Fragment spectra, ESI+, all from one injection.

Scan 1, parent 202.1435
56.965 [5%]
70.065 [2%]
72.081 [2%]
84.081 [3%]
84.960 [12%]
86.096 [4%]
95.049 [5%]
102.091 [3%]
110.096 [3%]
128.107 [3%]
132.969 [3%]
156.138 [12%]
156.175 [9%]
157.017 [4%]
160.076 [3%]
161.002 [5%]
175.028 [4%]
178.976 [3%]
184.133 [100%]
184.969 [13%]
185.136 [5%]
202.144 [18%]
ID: Best ion formula, uncertain: C10H20NO3+. (p = 0.88). Elutes at 0.1 min.
Annotated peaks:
86.096: C5H12N+
95.049: C6H7O+
156.138: C9H18NO+ loss of CH2O2
184.133: C10H18NO2+ loss of H2O
202.144: C10H20NO3+ precursor

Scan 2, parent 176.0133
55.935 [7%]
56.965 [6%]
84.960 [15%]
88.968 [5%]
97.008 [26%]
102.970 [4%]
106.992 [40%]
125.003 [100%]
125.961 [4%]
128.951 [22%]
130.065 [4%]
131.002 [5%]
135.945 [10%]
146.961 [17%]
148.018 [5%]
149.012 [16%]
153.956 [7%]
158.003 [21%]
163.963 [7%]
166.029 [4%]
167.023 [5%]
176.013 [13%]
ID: Probably not a sample metabolite as such: calcium adduct ion, CaC6H6N3O+. (p = 0.83). Elutes at 0.2 min.

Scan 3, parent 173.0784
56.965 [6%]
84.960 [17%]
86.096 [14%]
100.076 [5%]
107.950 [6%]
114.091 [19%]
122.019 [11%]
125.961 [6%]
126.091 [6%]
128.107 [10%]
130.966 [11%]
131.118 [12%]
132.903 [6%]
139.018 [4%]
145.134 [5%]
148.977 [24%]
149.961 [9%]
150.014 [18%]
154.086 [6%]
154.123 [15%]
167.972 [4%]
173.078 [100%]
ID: No confident match or formula. Elutes at 0.2 min.

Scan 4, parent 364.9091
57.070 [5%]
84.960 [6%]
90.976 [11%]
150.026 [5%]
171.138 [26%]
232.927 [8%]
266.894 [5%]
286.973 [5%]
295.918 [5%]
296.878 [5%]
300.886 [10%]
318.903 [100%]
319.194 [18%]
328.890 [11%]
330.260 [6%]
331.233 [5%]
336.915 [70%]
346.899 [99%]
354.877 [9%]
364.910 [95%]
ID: Likely inorganic or metal-containing ion. (p = 0.80). Elutes at 0.2 min.

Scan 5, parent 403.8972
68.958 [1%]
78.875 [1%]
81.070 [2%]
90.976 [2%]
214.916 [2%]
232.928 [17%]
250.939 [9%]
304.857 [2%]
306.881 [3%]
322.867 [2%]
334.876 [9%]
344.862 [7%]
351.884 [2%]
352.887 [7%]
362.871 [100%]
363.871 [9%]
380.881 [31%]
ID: Likely inorganic or metal-containing ion. (p = 0.80). Elutes at 0.2 min.

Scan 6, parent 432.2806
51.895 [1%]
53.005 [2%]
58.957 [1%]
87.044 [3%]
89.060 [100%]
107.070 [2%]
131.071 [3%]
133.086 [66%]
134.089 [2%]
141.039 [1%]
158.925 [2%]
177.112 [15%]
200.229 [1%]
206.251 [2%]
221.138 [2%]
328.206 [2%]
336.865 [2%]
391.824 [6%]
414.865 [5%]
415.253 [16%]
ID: Likely Nonaethylene glycol, OCCOCCOCCOCCOCCOCCOCCOCCOCCO (C18H38O10, [M+NH4]+). Class: Organooxygen compounds. (p = 0.87). Elutes at 0.2 min.
Chance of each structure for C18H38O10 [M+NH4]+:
Nonaethylene glycol, OCCOCCOCCOCCOCCOCCOCCOCCOCCO, p=87%
something else, p=13%
Annotated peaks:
89.060: C4H9O2+
177.112: C8H17O4+
415.253: C18H39O10+ loss of NH3

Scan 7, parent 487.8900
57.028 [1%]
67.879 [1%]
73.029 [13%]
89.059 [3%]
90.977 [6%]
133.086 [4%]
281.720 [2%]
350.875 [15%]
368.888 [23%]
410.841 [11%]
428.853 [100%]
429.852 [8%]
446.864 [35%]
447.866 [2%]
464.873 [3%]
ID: Likely inorganic or metal-containing ion. (p = 0.80). Elutes at 0.2 min.

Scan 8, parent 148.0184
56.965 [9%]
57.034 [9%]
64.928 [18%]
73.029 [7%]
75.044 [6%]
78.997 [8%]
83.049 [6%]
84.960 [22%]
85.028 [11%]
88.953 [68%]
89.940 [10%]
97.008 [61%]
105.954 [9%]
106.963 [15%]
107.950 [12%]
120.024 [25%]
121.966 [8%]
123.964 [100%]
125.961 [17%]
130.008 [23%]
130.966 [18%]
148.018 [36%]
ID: Mass differences fit H2O to 130.008, CO to 120.024. Fragments with one fitting formula: 85.028 C4H5O2+, 75.044 C3H7O2+, 73.029 C3H5O2+, 57.034 C3H5O+. Elutes at 0.2 min.

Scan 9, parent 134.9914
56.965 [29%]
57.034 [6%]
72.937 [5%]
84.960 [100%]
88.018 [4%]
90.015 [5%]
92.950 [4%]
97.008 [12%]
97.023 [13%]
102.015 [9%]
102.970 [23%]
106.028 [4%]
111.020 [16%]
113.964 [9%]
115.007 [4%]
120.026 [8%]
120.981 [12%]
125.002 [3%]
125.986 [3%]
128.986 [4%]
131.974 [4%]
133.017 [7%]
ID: Likely inorganic or metal-containing ion. This scan alone may not settle the call. (p = 0.78). Elutes at 0.2 min.

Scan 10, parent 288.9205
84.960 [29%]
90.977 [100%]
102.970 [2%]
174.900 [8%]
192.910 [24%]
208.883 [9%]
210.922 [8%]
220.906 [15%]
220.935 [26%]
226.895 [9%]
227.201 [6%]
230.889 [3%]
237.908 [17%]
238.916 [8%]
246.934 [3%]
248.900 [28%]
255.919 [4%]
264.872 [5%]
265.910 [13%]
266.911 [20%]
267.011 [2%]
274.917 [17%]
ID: Likely inorganic or metal-containing ion. (p = 0.80). Elutes at 0.2 min.

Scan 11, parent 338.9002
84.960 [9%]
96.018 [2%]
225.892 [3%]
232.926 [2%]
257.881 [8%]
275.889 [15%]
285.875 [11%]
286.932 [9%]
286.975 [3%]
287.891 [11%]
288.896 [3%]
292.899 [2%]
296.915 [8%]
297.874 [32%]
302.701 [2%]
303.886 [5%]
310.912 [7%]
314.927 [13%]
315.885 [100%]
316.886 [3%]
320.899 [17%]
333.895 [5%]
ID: Likely inorganic or metal-containing ion. (p = 0.80). Elutes at 0.2 min.

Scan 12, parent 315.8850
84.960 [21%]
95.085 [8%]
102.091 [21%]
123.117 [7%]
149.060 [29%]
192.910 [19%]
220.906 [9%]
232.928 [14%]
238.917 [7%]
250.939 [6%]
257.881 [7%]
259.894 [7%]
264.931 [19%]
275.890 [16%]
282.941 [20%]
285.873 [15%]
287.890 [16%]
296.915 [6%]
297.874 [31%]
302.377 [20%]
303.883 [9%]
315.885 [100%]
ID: Likely inorganic or metal-containing ion. (p = 0.80). Elutes at 0.2 min.

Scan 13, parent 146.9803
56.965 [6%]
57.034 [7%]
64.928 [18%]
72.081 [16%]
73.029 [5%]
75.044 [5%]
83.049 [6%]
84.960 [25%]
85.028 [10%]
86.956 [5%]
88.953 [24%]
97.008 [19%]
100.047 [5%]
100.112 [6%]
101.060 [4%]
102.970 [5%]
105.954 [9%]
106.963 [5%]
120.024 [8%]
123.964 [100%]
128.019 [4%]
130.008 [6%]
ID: Likely inorganic or metal-containing ion. This scan alone may not settle the call. (p = 0.78). Elutes at 0.2 min.

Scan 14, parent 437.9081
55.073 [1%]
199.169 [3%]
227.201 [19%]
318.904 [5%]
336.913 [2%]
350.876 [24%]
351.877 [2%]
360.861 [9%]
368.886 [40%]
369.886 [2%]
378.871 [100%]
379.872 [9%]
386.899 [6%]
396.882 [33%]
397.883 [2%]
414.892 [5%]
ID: Likely inorganic or metal-containing ion. (p = 0.80). Elutes at 0.2 min.

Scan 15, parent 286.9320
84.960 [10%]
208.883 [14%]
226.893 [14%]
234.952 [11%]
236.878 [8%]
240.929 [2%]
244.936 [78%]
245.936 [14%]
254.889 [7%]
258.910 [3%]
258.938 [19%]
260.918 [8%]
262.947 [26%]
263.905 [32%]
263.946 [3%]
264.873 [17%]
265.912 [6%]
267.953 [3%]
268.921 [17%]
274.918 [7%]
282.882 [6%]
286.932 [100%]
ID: Likely inorganic or metal-containing ion. (p = 0.80). Elutes at 0.2 min.

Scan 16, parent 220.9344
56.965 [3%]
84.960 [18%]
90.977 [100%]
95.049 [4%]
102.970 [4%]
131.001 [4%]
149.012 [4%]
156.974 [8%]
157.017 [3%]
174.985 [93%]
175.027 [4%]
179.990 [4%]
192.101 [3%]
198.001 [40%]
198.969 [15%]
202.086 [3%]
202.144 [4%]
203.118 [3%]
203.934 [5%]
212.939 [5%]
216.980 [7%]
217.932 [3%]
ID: Likely inorganic or metal-containing ion. (p = 0.80). Elutes at 0.2 min.

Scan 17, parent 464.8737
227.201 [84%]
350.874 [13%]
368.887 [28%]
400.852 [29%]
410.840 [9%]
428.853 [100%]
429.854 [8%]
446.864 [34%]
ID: Likely inorganic or metal-containing ion. (p = 0.80). Elutes at 0.2 min.

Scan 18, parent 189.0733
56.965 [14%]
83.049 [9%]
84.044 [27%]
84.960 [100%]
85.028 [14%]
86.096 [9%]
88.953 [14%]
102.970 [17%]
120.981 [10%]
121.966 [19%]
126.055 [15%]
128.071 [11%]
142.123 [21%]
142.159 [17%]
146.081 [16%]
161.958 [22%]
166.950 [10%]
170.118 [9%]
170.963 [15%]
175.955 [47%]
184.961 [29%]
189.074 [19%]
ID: Fragments with one fitting formula: 84.044 C4H6NO+. Often a marker: 84.044 (glutamate or glutamine fragment); isomers are possible. Elutes at 0.2 min.

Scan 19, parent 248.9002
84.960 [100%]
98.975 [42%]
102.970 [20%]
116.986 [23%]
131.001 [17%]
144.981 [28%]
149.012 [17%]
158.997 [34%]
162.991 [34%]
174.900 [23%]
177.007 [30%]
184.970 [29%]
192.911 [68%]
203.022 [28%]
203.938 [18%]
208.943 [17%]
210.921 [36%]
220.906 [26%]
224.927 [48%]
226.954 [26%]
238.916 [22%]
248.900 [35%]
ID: Likely inorganic or metal-containing ion. (p = 0.80). Elutes at 0.2 min.

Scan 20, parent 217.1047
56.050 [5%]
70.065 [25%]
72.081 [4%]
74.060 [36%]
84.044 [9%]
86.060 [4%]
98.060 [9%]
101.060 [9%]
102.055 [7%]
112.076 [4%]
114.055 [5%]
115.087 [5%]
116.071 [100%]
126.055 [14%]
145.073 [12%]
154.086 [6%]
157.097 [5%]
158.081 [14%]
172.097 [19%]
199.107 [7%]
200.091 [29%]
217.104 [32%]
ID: Fragments with one fitting formula: 84.044 C4H6NO+, 74.060 C3H8NO+, 70.065 C4H8N+. Often a marker: 70.065 (proline immonium); isomers are possible. Elutes at 0.3 min.

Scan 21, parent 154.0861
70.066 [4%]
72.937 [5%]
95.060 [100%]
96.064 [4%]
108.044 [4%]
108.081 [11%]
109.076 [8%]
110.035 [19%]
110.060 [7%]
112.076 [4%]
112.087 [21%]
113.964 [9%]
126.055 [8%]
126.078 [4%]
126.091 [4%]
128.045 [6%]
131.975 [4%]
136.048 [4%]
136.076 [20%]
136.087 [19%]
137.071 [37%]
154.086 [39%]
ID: Best ion formula, uncertain: C8H12NO2+. Elutes at 0.3 min.

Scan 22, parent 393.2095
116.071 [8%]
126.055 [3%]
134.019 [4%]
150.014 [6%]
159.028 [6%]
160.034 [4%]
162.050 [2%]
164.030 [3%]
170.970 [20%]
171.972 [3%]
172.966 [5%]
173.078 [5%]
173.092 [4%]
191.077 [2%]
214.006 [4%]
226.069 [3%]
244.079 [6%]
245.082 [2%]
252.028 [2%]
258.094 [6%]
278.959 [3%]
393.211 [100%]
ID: Best ion formula, uncertain: C16H34NaO9+. Another ion of the same compound would help confirm this. Elutes at 0.3 min.

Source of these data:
Source: Homo sapiens
Acquired on: Q Exactive
Study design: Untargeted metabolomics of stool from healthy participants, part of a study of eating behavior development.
Clinical group: healthy
Material: stool
Method: C18 RP-UHPLC, Q Exactive, positive mode
Extract: ethanol-water (9:1)
Data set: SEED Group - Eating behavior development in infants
